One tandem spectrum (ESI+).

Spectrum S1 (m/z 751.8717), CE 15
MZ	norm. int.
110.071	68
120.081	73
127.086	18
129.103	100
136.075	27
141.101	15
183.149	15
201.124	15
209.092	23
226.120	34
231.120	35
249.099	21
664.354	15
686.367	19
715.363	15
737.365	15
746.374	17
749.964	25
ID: Fragments with one fitting formula: 129.103 C6H13N2O+, 120.081 C8H10N+, 110.071 C5H8N3+. Possible markers: 120.081 (phenylalanine immonium), 110.071 (histidine immonium). Formula: undetermined. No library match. The spectrum may be mixed. RT 10.2 min.

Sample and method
Instrument: Waters SYNAPT G2-S
